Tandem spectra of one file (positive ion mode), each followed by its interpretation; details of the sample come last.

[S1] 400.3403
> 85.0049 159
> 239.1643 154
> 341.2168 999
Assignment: The ion is C23H46NO4+. This scan alone may not settle the call. Much of the strong signal is not assigned to this ion. Elutes at 7.1 min.

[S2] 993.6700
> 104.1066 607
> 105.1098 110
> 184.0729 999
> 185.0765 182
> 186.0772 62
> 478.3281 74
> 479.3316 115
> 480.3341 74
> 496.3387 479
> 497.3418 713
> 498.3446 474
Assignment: Best ion formula, uncertain: C48H101N2O14P2+. What was isolated is the M+2 isotope of that ion. Confidence 0.51. Elutes at 7.4 min.

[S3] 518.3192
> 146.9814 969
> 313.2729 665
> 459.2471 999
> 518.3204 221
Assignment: Tentatively the lipid LPC 16:0 (C24H50NO7P, [M+Na]+). Confidence 0.64. Elutes at 7.2 min.
Peak assignments: 146.9814 C2H5NaO4P+; 313.2729 C19H37O3+; 459.2471 C21H41NaO7P+ (C3H9N lost); 518.3204 C24H50NNaO7P+ (precursor)

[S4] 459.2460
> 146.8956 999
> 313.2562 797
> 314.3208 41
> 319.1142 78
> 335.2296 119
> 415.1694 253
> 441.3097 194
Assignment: Best ion formula, uncertain: C21H41NaO7P+. This scan alone may not settle the call. Elutes at 7.6 min.

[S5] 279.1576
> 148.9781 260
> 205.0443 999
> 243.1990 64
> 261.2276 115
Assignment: The ion is C16H23O4+. This scan alone may not settle the call. Much of the strong signal is not assigned to this ion. Elutes at 7.0 min.

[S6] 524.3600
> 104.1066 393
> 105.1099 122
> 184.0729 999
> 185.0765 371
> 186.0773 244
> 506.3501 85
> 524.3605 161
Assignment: Best ion formula, uncertain: C26H53NO7P+. What was isolated is the M+2 isotope of that ion. Confidence 0.84. Elutes at 7.7 min.

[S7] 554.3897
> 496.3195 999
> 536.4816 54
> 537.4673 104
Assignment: Best ion formula, uncertain: C26H57N3O7P+. This scan alone may not settle the call. Elutes at 7.2 min.

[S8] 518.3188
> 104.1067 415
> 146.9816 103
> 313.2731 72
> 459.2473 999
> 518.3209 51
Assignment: Likely the lipid LPC 16:0 (C24H50NO7P, [M+Na]+). Confidence 0.73. Elutes at 7.6 min.
Peak assignments: 104.1067 C5H14NO+; 146.9816 C2H5NaO4P+; 313.2731 C19H37O3+; 459.2473 C21H41NaO7P+ (C3H9N lost); 518.3209 C24H50NNaO7P+ (precursor)

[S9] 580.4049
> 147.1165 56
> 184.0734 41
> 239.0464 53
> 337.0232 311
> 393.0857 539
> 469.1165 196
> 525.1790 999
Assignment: Best ion formula, uncertain: C28H59N3O7P+. This scan alone may not settle the call. Much of the strong signal is not assigned to this ion. Elutes at 7.7 min.

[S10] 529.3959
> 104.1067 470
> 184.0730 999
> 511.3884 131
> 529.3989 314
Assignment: Losses from the precursor: H2O to 511.3884. Ranked ion formulas (unconfirmed): C32H53N2O4+, score 0.76. If right, neutral C32H52N2O4, [M+H]+. Assuming C32H53N2O4+: main product ions: 511.3884 C32H51N2O3+, 104.1067 C5H14NO+. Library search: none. Elutes at 7.6 min.

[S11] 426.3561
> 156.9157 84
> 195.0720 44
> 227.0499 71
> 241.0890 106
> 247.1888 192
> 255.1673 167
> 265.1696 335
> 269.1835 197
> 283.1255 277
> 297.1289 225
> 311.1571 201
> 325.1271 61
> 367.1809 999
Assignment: Best ion formula, uncertain: C25H48NO4+. This scan alone may not settle the call. Much of the strong signal is not assigned to this ion. Elutes at 7.4 min.

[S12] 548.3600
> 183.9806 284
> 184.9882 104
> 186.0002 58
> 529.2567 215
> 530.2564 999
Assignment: Best ion formula, uncertain: C28H53NO7P+. What was isolated is the M+2 isotope of that ion. Elutes at 7.3 min.

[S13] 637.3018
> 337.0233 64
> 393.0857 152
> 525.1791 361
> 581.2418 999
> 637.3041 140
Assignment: Losses from the precursor: C4H8 to 581.2418. Ranked ion formulas (unconfirmed): C29H49O15+, score 0.50. If right, neutral C29H48O15, [M+H]+. Assuming C29H49O15+: fragments: 581.2418 C25H41O15+, 525.1791 C21H33O15+, 393.0857 C11H21O15+, 337.0233 C7H13O15+. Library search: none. Elutes at 7.7 min.

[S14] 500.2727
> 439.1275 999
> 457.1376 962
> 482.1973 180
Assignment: The ion is C23H44NNaO7P+. This scan alone may not settle the call. Much of the strong signal is not assigned to this ion. Elutes at 7.1 min.

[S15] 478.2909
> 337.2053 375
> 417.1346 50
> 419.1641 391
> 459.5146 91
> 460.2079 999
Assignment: The ion is C23H45NO7P+. This scan alone may not settle the call. Much of the strong signal is not assigned to this ion. Elutes at 7.1 min.

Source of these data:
Species: Homo sapiens
MS platform: LTQ Velos ETD
Study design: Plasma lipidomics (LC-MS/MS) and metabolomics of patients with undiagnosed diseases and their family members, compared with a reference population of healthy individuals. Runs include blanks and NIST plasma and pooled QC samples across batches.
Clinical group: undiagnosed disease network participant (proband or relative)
Method: LC-MS/MS lipidomics, positive mode
Material: blood plasma
Title: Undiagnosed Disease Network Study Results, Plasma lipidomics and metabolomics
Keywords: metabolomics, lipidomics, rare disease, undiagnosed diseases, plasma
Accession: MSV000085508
